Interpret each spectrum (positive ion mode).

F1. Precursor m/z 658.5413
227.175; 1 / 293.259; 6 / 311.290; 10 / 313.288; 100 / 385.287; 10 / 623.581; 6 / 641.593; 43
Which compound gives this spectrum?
Composition C41H72NO5+; not identified further. This scan alone may not settle the call. Observed at 1321 s.

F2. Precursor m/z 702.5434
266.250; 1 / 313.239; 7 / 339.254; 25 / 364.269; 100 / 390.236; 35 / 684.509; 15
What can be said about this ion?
Tentative composition C39H77NO7P+. Observed at 1323 s.

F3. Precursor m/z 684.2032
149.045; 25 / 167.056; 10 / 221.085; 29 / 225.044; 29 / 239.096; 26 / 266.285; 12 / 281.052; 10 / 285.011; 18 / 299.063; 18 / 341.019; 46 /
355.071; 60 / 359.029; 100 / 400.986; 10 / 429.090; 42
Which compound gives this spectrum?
Likely siloxane background ion. Estimated probability 0.95. Observed at 1324 s.

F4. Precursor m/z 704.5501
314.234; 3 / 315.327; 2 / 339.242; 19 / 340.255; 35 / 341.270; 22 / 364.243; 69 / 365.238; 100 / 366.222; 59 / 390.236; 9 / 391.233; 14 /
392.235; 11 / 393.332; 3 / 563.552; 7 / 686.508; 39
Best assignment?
Tentative composition C39H77NO7P+. What was isolated is the M+2 isotope of that ion. Observed at 1327 s.

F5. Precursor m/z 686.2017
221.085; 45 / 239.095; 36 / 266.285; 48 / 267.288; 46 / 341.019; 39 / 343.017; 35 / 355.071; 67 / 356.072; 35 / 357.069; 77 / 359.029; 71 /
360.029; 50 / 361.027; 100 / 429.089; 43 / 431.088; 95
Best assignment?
Likely siloxane background ion. Estimated probability 0.95. Observed at 1327 s.

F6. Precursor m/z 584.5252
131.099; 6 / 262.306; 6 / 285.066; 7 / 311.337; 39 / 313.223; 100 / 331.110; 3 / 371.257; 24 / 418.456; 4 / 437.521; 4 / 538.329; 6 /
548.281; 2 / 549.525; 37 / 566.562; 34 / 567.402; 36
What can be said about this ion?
Tentative composition C35H70NO5+. Much of the strong signal is not assigned to this ion. Observed at 1357 s.

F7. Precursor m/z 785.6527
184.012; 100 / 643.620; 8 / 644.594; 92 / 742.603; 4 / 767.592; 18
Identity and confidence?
Tentative composition C45H90N2O6P+. This scan alone may not settle the call. Observed at 1363 s.

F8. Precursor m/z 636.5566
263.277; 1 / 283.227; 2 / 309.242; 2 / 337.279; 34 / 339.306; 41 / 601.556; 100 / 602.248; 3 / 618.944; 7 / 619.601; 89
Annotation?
Likely inorganic or metal-containing ion. Estimated probability 0.80. Observed at 1366 s.

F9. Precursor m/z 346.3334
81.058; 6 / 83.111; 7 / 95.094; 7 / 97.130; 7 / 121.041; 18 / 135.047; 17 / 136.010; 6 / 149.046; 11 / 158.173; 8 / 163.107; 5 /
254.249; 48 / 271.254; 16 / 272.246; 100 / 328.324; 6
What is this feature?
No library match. Formula: undetermined. Observed at 1376 s.

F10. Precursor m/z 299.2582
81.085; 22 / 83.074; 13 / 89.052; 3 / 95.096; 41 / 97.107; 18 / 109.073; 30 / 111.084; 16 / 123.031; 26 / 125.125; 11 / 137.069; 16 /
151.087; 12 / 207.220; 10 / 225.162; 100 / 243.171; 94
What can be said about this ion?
Composition C18H35O3+; not identified further. This scan alone may not settle the call. Much of the strong signal is not assigned to this ion. Observed at 1376 s.

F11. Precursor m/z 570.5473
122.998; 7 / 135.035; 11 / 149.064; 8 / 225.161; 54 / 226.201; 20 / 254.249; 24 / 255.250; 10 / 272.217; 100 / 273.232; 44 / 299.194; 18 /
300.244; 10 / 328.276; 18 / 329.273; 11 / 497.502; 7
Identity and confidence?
Tentative composition C35H72NO4+. This scan alone may not settle the call. Much of the strong signal is not assigned to this ion. Observed at 1383 s.

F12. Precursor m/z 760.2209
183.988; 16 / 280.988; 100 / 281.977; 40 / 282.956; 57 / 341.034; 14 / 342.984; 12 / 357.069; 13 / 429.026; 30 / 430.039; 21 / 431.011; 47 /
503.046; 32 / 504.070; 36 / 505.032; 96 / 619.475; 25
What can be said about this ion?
Likely siloxane background ion. This scan alone may not settle the call. Estimated probability 0.93. Observed at 1386 s.

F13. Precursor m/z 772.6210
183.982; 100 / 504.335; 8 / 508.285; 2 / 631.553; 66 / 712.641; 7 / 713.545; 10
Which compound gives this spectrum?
Tentative composition C44H87NO7P+. This scan alone may not settle the call. Much of the strong signal is not assigned to this ion. Observed at 1389 s.

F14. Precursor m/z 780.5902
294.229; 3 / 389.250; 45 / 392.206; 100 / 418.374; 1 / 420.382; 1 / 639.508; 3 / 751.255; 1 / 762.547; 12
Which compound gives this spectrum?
Tentative composition C45H83NO7P+. This scan alone may not settle the call. Observed at 1393 s.

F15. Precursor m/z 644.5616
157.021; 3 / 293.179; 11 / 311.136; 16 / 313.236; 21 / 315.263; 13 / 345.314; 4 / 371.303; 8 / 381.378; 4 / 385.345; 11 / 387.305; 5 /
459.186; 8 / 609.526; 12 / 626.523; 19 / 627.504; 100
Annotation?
Tentative composition C41H74NO4+. This ion alone may not settle the call. Much of the strong signal is not assigned to this ion. Observed at 1394 s.

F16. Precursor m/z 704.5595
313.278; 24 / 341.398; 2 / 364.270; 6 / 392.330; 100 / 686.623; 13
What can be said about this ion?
Probably PE O-34:1, C39H78NO7P, as [M+H]+. This scan alone may not settle the call. Estimated probability 0.84. Observed at 1396 s.
Peak formulas, by exact mass: 313.278 = C22H35N+•; 392.330 = C21H47NO3P+

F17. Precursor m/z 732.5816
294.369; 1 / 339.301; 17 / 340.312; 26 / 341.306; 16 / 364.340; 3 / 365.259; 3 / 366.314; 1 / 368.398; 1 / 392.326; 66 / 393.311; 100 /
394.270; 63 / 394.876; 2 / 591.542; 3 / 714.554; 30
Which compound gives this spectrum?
Tentative composition C41H81NO7P+. What was isolated is the M+2 isotope of that ion. Observed at 1398 s.

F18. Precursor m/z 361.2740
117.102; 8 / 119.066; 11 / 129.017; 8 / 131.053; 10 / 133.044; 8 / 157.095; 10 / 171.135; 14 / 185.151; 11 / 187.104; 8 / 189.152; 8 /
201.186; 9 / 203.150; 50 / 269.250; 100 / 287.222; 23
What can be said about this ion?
Tentative composition C23H37O3+. Much of the strong signal is not assigned to this ion. Observed at 1403 s.

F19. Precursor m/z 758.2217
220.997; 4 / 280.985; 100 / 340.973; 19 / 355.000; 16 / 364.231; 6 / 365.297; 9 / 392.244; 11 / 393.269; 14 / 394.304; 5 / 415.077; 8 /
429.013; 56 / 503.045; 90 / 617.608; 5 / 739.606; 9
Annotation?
Likely siloxane background ion. This scan alone may not settle the call. Estimated probability 0.93. Observed at 1405 s.

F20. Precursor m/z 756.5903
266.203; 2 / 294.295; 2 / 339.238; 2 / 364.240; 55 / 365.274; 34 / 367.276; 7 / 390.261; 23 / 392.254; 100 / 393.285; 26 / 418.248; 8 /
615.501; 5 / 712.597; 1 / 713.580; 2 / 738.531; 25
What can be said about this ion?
Tentative composition C43H83NO7P+. This scan alone may not settle the call. Observed at 1406 s.

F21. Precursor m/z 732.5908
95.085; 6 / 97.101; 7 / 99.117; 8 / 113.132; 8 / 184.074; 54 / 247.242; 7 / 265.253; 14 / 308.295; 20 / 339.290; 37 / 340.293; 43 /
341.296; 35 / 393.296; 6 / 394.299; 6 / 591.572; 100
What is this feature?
Tentative composition C41H83NO7P+. Likely class: Glycerophospholipids. Estimated probability 0.81. Observed at 1407 s.
Peak formulas, by exact mass: 95.085 = C7H11+; 97.101 = C7H13+; 99.117 = C7H15+; 113.132 = C8H17+; 184.074 = C5H15NO4P+; 247.242 = C18H31+; 265.253 = C18H33O+; 308.295 = C20H38NO+; 339.290 = C21H39O3+; 591.572 = C39H75O3+

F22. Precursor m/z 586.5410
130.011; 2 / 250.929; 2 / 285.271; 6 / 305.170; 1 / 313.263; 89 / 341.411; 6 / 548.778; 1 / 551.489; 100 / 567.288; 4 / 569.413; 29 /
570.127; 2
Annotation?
Tentative composition C35H72NO5+. Observed at 1410 s.

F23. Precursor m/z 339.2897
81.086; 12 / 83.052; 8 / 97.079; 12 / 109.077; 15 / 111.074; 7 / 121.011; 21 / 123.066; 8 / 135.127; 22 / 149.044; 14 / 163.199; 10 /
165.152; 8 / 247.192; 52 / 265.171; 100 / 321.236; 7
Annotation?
Composition C21H39O3+; not identified further. This scan alone may not settle the call. Much of the strong signal is not assigned to this ion. Observed at 1416 s.

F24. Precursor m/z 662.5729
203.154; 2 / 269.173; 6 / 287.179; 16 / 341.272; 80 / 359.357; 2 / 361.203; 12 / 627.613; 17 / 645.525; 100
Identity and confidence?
Tentative composition C41H76NO5+. This scan alone may not settle the call. Much of the strong signal is not assigned to this ion. Observed at 1416 s.

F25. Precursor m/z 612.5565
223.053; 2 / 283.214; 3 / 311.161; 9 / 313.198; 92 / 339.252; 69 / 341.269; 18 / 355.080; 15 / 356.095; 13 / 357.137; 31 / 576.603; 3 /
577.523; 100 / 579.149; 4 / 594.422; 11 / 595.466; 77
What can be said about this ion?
Tentative composition C37H74NO5+. Observed at 1420 s.

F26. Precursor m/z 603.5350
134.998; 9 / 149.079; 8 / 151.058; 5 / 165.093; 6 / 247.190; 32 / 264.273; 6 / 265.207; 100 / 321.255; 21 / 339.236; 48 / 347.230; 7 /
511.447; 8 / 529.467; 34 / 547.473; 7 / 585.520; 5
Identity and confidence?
Composition C39H71O4+; not identified further. This scan alone may not settle the call. Much of the strong signal is not assigned to this ion. Observed at 1421 s.

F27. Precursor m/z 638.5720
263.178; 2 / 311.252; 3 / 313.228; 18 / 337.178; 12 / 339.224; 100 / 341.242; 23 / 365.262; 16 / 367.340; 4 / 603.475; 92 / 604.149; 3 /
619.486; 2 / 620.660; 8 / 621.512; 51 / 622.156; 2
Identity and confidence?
Tentative composition C39H76NO5+. This scan alone may not settle the call. Much of the strong signal is not assigned to this ion. Observed at 1424 s.

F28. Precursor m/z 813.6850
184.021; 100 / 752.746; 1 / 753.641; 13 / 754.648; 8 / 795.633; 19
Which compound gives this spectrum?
Tentative composition C47H94N2O6P+. This scan alone may not settle the call. Much of the strong signal is not assigned to this ion. Observed at 1437 s.

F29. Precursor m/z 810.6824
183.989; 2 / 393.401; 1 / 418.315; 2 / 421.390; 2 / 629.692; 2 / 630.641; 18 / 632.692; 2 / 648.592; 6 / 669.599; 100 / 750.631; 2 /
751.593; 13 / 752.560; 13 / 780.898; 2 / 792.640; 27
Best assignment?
Tentative composition C48H92NO8+. This scan alone may not settle the call. Observed at 1439 s.

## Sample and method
Source: Homo sapiens
MS platform: LTQ Orbitrap Velos
Study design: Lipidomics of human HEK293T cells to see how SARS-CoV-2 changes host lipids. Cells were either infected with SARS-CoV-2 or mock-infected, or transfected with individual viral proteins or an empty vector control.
Strain: HEK293T-ACE2
Treatment: mock infection
Material: cells
Data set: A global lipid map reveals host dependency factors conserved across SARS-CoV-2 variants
